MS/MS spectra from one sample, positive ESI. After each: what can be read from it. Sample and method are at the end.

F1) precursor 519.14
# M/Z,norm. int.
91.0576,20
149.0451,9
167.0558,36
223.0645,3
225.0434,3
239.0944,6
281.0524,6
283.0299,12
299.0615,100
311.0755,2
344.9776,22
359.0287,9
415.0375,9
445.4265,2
Likely siloxane background ion. Retention time: 7.3 min.

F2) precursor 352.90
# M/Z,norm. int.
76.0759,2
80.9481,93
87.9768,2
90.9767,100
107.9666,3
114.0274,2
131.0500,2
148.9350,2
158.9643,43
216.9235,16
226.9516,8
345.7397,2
Likely inorganic or metal-containing ion. Retention time: 7.4 min.

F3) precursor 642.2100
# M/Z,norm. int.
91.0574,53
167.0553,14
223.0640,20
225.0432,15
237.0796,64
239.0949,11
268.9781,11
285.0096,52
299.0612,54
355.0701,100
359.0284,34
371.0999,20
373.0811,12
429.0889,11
Likely siloxane background ion. Retention time: 7.6 min.

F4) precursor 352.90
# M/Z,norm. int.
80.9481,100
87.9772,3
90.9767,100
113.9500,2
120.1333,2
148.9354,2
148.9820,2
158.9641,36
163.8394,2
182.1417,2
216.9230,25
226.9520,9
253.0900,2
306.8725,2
Likely inorganic or metal-containing ion. Retention time: 7.8 min.

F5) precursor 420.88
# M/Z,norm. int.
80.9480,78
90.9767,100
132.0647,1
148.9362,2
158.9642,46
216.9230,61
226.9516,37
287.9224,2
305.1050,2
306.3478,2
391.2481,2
Likely inorganic or metal-containing ion. Retention time: 7.8 min.

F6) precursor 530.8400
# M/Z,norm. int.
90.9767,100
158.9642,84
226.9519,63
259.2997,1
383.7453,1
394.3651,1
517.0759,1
Likely salt cluster ion: C5H9O12Cl2Na7K+. Retention time: 8.0 min.

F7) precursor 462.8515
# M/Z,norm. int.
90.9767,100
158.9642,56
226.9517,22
Likely salt cluster ion: C4H8O10Cl2Na6K+. Retention time: 8.1 min.

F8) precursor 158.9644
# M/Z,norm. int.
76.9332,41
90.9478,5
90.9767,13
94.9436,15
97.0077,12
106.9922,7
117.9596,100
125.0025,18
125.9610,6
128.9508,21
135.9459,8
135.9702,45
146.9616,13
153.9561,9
Likely inorganic or metal-containing ion. Retention time: 8.1 min.

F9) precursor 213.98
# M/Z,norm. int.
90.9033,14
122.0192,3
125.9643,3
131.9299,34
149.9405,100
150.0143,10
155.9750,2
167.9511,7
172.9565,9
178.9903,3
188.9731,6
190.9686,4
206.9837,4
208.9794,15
Likely inorganic or metal-containing ion. Retention time: 8.1 min.

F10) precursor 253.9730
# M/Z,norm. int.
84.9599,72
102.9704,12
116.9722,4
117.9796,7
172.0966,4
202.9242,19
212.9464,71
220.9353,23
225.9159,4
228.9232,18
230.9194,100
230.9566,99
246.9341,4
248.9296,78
Likely inorganic or metal-containing ion. Retention time: 8.1 min.

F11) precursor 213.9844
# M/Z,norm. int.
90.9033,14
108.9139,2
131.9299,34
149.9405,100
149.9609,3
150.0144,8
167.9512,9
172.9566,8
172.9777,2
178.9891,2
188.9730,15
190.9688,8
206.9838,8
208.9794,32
Likely inorganic or metal-containing ion. Retention time: 8.3 min.

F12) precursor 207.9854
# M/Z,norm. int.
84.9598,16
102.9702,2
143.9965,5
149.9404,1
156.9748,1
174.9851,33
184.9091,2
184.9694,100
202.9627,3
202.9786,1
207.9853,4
Likely inorganic or metal-containing ion. Retention time: 8.7 min.

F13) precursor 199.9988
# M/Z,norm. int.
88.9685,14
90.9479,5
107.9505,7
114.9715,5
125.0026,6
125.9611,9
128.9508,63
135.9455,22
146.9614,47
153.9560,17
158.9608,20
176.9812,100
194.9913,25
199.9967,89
Likely inorganic or metal-containing ion. Retention time: 8.9 min.

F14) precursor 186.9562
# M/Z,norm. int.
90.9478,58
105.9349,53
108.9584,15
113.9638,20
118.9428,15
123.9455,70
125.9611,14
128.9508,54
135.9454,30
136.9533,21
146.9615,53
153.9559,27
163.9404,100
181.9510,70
Likely inorganic or metal-containing ion. Retention time: 9.0 min.

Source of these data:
Mass spectrometer: Q-Exactive
This injection: run type: blank
Dataset: Pseudonitzschia Metabolomes
Tags: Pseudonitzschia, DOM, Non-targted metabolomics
